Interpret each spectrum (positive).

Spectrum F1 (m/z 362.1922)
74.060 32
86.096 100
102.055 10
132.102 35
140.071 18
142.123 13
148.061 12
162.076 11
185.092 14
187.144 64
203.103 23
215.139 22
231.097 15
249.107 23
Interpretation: Tentatively Thr-Ile-Glu, CCC(C)C(NC(=O)C(N)C(C)O)C(=O)NC(CCC(=O)O)C(=O)O or a related isomer (C15H27N3O7, [M+H]+). Confidence 0.51. Observed at 1.0 min.
Peaks: 249.107: C9H17N2O6+ | 231.097: C9H15N2O5+ | 215.139: C10H19N2O3+ | 203.103: C8H15N2O4+ | 187.144: C9H19N2O2+ | 185.092: C8H13N2O3+ | 162.076: C6H12NO4+ | 148.061: C5H10NO4+ | 142.123: C8H16NO+ | 140.071: C7H10NO2+ | 132.102: C6H14NO2+ | 102.055: C4H8NO2+ | 86.096: C5H12N+ | 74.060: C3H8NO+

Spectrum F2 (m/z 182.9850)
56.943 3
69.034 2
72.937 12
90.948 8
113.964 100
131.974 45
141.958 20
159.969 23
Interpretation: Reads as inorganic or metal-containing ion. Confidence 0.80. Observed at 1.0 min.

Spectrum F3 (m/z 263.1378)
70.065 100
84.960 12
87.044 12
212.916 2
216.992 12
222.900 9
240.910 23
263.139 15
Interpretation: Ion formula probably C14H19N2O3+. Confidence 0.60. Observed at 1.0 min.
Structure candidates for C14H18N2O3 [M+H]+, most likely first: 16% Prolylyphenylalanine, O=C(O)C(Cc1ccccc1)NC(=O)C1CCCN1 | 84% other
Peaks: 263.139: C14H19N2O3+ (precursor) | 87.044: C4H7O2+ | 70.065: C4H8N+

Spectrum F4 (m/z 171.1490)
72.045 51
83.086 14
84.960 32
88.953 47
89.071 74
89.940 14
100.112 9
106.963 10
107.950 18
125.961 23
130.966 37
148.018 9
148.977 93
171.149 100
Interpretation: Ion formula probably C9H19N2O+. Some main peaks are unassigned, so the spectrum may be mixed. Observed at 1.0 min.

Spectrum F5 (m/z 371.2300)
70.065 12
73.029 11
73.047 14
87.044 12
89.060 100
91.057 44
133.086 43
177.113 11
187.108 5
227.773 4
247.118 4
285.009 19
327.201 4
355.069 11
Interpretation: Low-mass fragments fit 133.086 C6H13O3+, 89.060 C4H9O2+, 87.044 C4H7O2+, 73.029 C3H5O2+, 70.065 C4H8N+. Often a marker: 133.086 (polyethylene glycol unit), 89.060 (polyethylene glycol unit); isomers are possible. Formula: undetermined. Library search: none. Observed at 1.0 min.

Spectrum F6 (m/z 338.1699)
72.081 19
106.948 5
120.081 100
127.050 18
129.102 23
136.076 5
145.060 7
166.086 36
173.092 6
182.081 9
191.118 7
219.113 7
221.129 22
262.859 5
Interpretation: Tentatively Ala-Phe-Thr, CC(N)C(=O)NC(Cc1ccccc1)C(=O)NC(C(=O)O)C(C)O or a related isomer (C16H23N3O5, [M+H]+). Confidence 0.51. Observed at 1.1 min.
Structure candidates for C16H23N3O5 [M+H]+, most likely first: 6% Ala-Phe-Thr, CC(N)C(=O)NC(Cc1ccccc1)C(=O)NC(C(=O)O)C(C)O | 5% Ala-Thr-Phe, CC(N)C(=O)NC(C(=O)NC(Cc1ccccc1)C(=O)O)C(C)O | 89% other
Peaks: 221.129: C12H17N2O2+ | 219.113: C12H15N2O2+ | 191.118: C11H15N2O+ | 182.081: C9H12NO3+ | 173.092: C7H13N2O3+ | 166.086: C9H12NO2+ | 145.060: C5H9N2O3+ | 136.076: C8H10NO+ | 129.102: C6H13N2O+ | 127.050: C5H7N2O2+ | 120.081: C8H10N+ | 72.081: C4H10N+

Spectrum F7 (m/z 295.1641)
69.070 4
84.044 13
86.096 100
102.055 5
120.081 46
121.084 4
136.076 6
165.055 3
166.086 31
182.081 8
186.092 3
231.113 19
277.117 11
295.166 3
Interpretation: Tentatively H-Leu-Tyr-OH, CC(C)CC(N)C(=O)NC(Cc1ccc(O)cc1)C(=O)O or a related isomer (C15H22N2O4, [M+H]+). Likely class: Carboxylic acids and derivatives. Confidence 0.55. Observed at 1.1 min.
Structure candidates for C15H22N2O4 [M+H]+, most likely first: 55% H-Leu-Tyr-OH, CC(C)CC(N)C(=O)NC(Cc1ccc(O)cc1)C(=O)O | 11% Ile-Tyr, CCC(C)C(N)C(=O)NC(Cc1ccc(O)cc1)C(=O)O | 34% other
Peaks: 295.166: C15H23N2O4+ (precursor) | 231.113: C13H15N2O2+ (loss of C2H8O2) | 182.081: C9H12NO3+ | 166.086: C9H12NO2+ | 136.076: C8H10NO+ | 120.081: C8H10N+ | 102.055: C4H8NO2+ | 86.096: C5H12N+ | 84.044: C4H6NO+ | 69.070: C5H9+

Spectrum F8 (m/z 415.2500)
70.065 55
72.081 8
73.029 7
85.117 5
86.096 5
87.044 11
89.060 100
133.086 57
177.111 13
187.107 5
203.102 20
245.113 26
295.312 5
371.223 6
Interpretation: Low-mass fragments fit 89.060 C4H9O2+, 87.044 C4H7O2+, 86.096 C5H12N+, 73.029 C3H5O2+, 72.081 C4H10N+, 70.065 C4H8N+. Often a marker: 89.060 (polyethylene glycol unit), 70.065 (proline immonium); isomers are possible. Formula: undetermined. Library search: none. Observed at 1.1 min.

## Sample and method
Source given for the study: environmental samples
Instrument: Q Exactive
Preparation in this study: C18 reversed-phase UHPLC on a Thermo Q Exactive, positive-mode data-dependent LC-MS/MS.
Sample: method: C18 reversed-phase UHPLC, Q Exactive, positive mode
Data set: EMP 500 Metabolomics
MassIVE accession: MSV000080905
